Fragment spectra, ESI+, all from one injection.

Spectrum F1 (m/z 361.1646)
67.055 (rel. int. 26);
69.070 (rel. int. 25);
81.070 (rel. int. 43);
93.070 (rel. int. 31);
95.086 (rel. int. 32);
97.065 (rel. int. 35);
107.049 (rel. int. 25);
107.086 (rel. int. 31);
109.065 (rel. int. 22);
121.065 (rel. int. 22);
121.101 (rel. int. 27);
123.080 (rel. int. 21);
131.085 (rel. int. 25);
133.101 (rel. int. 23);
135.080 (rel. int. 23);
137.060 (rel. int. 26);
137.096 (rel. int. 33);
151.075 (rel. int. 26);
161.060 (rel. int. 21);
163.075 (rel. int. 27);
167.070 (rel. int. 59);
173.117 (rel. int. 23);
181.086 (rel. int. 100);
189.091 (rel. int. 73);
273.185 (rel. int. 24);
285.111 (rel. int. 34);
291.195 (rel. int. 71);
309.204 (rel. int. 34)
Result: Best ion formula, uncertain: C20H25O6+. A better scan would help confirm this. Confidence 0.84. RT = 180 s.
Assigned peaks: m/z 67.055 C5H7+; m/z 69.070 C5H9+; m/z 81.070 C6H9+; m/z 93.070 C7H9+; m/z 95.086 C7H11+; m/z 97.065 C6H9O+; m/z 107.049 C7H7O+; m/z 107.086 C8H11+; m/z 109.065 C7H9O+; m/z 121.065 C8H9O+; m/z 123.080 C8H11O+; m/z 131.085 C10H11+; m/z 135.080 C9H11O+; m/z 137.060 C8H9O2+; m/z 137.096 C9H13O+; m/z 151.075 C9H11O2+; m/z 161.060 C10H9O2+; m/z 163.075 C10H11O2+; m/z 167.070 C9H11O3+; m/z 173.117 C9H17O3+; m/z 181.086 C10H13O3+; m/z 189.091 C12H13O2+; m/z 273.185 C18H25O2+ (loss of C2O4); m/z 285.111 C17H17O4+ (loss of C3H8O2)

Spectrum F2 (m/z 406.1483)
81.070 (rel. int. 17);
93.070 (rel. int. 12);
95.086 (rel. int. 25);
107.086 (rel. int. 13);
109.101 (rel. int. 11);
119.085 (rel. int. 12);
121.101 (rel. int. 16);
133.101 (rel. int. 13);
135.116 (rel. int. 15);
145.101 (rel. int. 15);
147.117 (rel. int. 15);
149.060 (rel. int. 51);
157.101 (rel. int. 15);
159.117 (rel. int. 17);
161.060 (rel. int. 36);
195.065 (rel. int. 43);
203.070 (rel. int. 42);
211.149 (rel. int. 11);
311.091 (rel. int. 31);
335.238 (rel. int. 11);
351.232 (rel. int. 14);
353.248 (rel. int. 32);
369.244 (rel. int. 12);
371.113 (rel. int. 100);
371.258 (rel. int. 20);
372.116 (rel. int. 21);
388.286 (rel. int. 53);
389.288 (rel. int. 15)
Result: C20H24NO8+; most likely C20H20O8 as [M+NH4]+. No structure assigned. A better scan would help confirm this. Confidence 0.89. RT = 193 s.
Structure candidates for C20H20O8 [M+NH4]+, most likely first: COc1cc(C2Oc3c(OC)cc(CCC(=O)O)cc3C2C(=O)O)ccc1O (in silico) (0.08); COc1cc(C2C(C(=O)O)C(c3ccc(O)c(OC)c3)C2C(=O)O)ccc1O (0.05); none of these (0.87)
Assigned peaks: m/z 81.070 C6H9+; m/z 93.070 C7H9+; m/z 95.086 C7H11+; m/z 107.086 C8H11+; m/z 109.101 C8H13+; m/z 119.085 C9H11+; m/z 135.116 C10H15+; m/z 145.101 C11H13+; m/z 147.117 C11H15+; m/z 149.060 C9H9O2+; m/z 157.101 C12H13+; m/z 159.117 C12H15+; m/z 161.060 C10H9O2+; m/z 195.065 C10H11O4+; m/z 203.070 C12H11O3+; m/z 211.149 C16H19+; m/z 311.091 C18H15O5+ (loss of C2H9NO3); m/z 371.113 C20H19O7+ (loss of H2O + NH3)

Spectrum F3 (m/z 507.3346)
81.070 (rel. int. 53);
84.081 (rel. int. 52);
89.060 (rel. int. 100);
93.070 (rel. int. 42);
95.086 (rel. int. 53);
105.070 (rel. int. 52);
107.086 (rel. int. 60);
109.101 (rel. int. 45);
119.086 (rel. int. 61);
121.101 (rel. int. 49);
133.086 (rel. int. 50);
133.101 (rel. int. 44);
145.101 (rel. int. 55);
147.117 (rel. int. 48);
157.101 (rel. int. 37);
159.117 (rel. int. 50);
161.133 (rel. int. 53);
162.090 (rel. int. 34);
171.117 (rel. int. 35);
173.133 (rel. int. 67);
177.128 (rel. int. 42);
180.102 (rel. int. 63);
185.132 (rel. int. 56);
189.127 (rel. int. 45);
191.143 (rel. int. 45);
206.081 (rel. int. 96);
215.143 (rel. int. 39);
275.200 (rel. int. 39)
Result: Small ions: 173.133 C13H17+, 171.117 C13H15+, 161.133 C12H17+, 159.117 C12H15+, 157.101 C12H13+, 147.117 C11H15+, 145.101 C11H13+, 119.086 C9H11+, 109.101 C8H13+, 107.086 C8H11+, 105.070 C8H9+, 95.086 C7H11+, 93.070 C7H9+, 89.060 C4H9O2+, 84.081 C5H10N+, 81.070 C6H9+. Often a marker: 89.060 (polyethylene glycol unit), 84.081 (lysine or pipecolate immonium); isomers are possible. RT = 197 s

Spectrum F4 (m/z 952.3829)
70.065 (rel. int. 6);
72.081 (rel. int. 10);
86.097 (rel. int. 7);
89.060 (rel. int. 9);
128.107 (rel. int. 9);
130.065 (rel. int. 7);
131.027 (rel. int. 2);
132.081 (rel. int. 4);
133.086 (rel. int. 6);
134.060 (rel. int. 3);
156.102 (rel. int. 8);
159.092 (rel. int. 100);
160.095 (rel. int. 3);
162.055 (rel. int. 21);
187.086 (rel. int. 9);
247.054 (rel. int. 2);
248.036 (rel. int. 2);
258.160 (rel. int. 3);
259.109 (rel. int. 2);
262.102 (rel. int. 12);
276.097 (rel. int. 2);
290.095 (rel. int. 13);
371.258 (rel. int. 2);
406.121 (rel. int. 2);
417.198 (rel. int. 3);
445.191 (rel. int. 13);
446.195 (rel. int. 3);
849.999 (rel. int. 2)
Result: Small ions: 159.092 C10H11N2+, 156.102 C8H14NO2+, 130.065 C9H8N+, 89.060 C4H9O2+, 86.097 C5H12N+, 72.081 C4H10N+, 70.065 C4H8N+. Often a marker: 159.092 (tryptophan immonium); isomers are possible. RT = 209 s

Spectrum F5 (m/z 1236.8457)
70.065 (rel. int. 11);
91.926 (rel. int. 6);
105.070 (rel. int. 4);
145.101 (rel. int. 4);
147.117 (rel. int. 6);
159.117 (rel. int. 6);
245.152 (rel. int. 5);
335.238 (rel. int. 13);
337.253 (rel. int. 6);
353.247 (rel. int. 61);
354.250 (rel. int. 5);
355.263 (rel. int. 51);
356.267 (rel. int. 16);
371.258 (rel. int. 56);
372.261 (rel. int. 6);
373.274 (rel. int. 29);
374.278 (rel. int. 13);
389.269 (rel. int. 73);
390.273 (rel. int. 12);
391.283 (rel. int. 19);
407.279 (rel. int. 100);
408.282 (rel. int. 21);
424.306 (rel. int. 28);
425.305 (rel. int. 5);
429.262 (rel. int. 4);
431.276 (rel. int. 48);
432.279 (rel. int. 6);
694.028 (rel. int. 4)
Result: Small ions: 159.117 C12H15+, 147.117 C11H15+, 70.065 C4H8N+. RT = 242 s

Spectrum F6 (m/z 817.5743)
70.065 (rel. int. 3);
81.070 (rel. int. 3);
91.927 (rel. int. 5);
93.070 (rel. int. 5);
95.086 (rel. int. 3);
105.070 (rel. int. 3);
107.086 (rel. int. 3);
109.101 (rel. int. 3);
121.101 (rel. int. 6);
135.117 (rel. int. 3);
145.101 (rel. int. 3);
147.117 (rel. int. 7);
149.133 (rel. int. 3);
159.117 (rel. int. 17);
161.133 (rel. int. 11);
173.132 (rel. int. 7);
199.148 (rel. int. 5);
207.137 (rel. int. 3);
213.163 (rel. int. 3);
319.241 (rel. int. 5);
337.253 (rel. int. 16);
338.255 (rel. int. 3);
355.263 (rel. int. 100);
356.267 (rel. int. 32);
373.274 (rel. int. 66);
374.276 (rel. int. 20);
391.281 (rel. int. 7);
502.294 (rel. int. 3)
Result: Small ions: 173.132 C13H17+, 161.133 C12H17+, 159.117 C12H15+, 147.117 C11H15+, 93.070 C7H9+. RT = 251 s

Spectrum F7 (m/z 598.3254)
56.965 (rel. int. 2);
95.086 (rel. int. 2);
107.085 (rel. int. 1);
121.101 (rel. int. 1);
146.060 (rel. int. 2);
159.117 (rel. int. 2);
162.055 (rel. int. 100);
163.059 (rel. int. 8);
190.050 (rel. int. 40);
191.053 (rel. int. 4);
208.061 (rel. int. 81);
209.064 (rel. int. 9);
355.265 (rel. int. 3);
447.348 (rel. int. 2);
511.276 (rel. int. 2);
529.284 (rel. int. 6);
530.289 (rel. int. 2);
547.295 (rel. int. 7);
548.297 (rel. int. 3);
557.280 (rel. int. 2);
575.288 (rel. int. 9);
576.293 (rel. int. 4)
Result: Formula candidates: C27H52NO11S+ (84% of fragment height). RT = 280 s

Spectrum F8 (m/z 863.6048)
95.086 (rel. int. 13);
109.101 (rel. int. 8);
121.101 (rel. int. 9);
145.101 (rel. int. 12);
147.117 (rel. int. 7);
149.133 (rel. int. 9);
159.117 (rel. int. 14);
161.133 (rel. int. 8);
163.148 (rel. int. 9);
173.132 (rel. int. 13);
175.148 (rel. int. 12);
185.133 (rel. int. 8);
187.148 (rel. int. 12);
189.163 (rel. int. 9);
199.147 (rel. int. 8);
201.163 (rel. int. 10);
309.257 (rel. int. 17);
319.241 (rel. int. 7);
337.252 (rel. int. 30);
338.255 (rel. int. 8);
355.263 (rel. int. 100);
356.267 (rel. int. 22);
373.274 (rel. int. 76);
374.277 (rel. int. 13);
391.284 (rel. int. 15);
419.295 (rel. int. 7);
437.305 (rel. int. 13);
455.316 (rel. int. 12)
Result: Small ions: 173.132 C13H17+, 163.148 C12H19+, 161.133 C12H17+, 159.117 C12H15+, 149.133 C11H17+, 147.117 C11H15+, 145.101 C11H13+, 109.101 C8H13+, 95.086 C7H11+. RT = 281 s

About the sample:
Species: Mus musculus
Mass spectrometer: Q Exactive
Study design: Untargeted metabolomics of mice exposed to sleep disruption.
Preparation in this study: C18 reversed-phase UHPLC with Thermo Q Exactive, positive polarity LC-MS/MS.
Treatment: sleep disruption (group not specified)
Strain: C57BL/6N
Method: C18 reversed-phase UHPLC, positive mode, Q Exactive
Title: ONR MouseStudy
Repository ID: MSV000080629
